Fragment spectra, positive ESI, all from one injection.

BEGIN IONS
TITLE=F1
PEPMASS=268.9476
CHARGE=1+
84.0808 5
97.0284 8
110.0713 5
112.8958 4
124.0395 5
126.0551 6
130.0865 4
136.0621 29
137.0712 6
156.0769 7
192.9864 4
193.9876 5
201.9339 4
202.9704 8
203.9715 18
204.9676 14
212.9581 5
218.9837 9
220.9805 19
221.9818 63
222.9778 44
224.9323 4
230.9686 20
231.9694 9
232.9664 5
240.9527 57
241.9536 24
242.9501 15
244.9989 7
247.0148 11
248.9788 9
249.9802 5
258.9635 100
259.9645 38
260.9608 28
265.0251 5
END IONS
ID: Likely inorganic or metal-containing ion. Retention 0.2 min.

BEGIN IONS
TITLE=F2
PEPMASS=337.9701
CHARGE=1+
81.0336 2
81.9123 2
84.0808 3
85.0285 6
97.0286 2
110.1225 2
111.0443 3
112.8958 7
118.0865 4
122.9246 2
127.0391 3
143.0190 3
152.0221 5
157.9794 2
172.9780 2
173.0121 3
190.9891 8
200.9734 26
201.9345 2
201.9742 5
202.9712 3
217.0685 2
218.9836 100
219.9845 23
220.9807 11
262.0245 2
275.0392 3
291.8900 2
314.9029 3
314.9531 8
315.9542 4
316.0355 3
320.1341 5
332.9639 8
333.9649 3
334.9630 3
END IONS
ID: Likely inorganic or metal-containing ion. Retention 0.3 min.

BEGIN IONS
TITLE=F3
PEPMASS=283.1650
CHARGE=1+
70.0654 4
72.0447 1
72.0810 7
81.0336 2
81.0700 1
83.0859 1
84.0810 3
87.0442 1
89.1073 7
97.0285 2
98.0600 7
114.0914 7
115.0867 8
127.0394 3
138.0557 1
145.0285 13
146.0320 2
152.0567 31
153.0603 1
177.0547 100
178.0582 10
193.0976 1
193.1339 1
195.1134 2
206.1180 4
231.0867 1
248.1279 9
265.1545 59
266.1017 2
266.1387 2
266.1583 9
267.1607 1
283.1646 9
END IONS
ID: Likely formula C14H22N2O4 ([M+H]+, ion C14H23N2O4+). Retention 0.4 min.

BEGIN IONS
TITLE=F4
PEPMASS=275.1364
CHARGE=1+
69.0338 2 C4H5O+
70.0653 2 C4H8N+
81.0335 1 C5H5O+ loss of C8H15N2NaO2
83.0493 1 C5H7O+ loss of C8H13N2NaO2
84.0808 2 C5H10N+ loss of C8H10NNaO3
86.0964 2 C5H12N+ loss of C8H8NNaO3
87.0441 1 C4H7O2+ loss of C9H13N2NaO
95.0489 1 C6H7O+ loss of C7H13N2NaO2
95.0603 2 C5H7N2+ loss of C8H13NaO3
105.1047 1
111.0440 3 C6H7O2+ (*c1ccc(O)c(O)c1)
112.0870 1
113.0233 1 C5H5O3+ loss of C8H15N2Na
113.0594 1 C6H9O2+ loss of C7H11N2NaO
114.0549 1 C5H8NO2+ loss of C8H12NNaO
126.0916 1 C7H12NO+ loss of C6H8NNaO2
127.0391 1 C6H7O3+ loss of C7H13N2Na
129.0546 1 C6H9O3+ loss of C7H11N2Na
133.0471 1
138.0552 3 C7H8NO2+ loss of C6H12NNaO
144.0656 1 C6H10NO3+ loss of C7H10NNa
151.0185 1
152.0706 1 C8H10NO2+ loss of C5H10NNaO
197.8906 1
212.0919 1
225.0464 1
230.1382 1 C12H19N2NaO+•
253.8809 1
271.0507 1
275.1364 100 C13H20N2NaO3+ (precursor)
END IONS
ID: [M+Na]+ of C13H20N2O3, probably N-(4-aminobutyl)-3-(3,4-dihydroxyphenyl)propanimidic acid, NCCCCNC(=O)CCc1ccc(O)c(O)c1. Likely class: Phenols. Another ion of the same compound would help confirm this. Retention 0.5 min.

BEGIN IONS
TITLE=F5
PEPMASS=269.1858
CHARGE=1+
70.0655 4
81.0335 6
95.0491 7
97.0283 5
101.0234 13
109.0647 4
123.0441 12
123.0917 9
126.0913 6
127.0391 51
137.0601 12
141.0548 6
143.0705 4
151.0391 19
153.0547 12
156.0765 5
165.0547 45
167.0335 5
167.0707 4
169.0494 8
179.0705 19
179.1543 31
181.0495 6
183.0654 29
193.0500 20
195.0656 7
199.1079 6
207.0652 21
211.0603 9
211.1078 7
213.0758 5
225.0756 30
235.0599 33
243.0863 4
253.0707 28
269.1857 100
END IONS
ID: Small ions: 167.0707 C9H11O3+, 153.0547 C8H9O3+, 143.0705 C7H11O3+, 141.0548 C7H9O3+, 137.0601 C8H9O2+, 127.0391 C6H7O3+, 126.0913 C7H12NO+, 123.0917 C7H11N2+, 123.0441 C7H7O2+, 109.0647 C7H9O+, 101.0234 C4H5O3+, 97.0283 C5H5O2+, 95.0491 C6H7O+, 81.0335 C5H5O+, 70.0655 C4H8N+. Retention 0.6 min.

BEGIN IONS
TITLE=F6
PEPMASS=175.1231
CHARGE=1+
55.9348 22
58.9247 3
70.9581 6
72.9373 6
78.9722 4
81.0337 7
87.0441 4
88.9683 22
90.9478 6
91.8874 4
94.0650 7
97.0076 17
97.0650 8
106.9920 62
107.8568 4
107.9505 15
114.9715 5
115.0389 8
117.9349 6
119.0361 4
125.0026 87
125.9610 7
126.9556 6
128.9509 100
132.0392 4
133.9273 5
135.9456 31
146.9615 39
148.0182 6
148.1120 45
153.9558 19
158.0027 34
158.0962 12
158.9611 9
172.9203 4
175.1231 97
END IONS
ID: Composition C11H15N2+; not identified further. Possibly formed in the source. Much of the strong signal is not assigned to this ion. Retention 0.8 min.

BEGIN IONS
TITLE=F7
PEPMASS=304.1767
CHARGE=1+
60.0560 3
70.0653 2
81.0337 2
89.9544 1
90.9766 11
91.0542 2
98.0600 9 C5H8NO+
102.0913 6 C5H12NO+
103.0946 3
120.0809 5 C8H10N+ loss of C7H12N4O2
124.1201 1
159.1126 3
172.1122 2
175.0865 2
193.8716 1
200.1076 3
208.8840 1
216.1487 2
217.1335 25 C13H17N2O+ loss of C2H5N3O
218.1368 4
218.1632 1
233.1842 1
238.8653 1
244.1440 7 C14H18N3O+ loss of CH4N2O
245.1283 95 C14H17N2O2+ loss of CH5N3
246.1320 16
253.8804 4
262.1552 1
264.8727 2
285.1796 1
287.1501 13 C15H19N4O2+ loss of NH3
288.1535 3
298.7802 1
304.1767 100 C15H22N5O2+ (precursor)
END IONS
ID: Likely N=C(N)NCCCC1NC(=O)C(Cc2ccccc2)NC1=O or a close isomer (C15H21N5O2, [M+H]+). Likely class: Carboxylic acids and derivatives. Retention 0.8 min.
Structure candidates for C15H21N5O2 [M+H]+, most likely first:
N=C(N)NCCCC1NC(=O)C(Cc2ccccc2)NC1=O, p=74%
not listed, p=26%

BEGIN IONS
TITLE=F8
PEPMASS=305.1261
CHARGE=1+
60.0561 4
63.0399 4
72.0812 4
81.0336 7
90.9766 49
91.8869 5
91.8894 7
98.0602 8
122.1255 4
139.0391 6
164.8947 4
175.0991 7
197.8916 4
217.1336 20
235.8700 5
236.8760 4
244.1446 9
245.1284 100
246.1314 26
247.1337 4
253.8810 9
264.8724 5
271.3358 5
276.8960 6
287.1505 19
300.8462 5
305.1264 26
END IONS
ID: Composition C14H22KN2O3+; not identified further. Another ion of the same compound would help confirm this. Retention 0.9 min.

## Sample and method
Organism or sample type: Homo sapiens
Acquired on: Q Exactive
Sample: material: stool; clinical group: schizophrenia; method: positive mode, Q Exactive
Project: Schizophrenia and aging study
MassIVE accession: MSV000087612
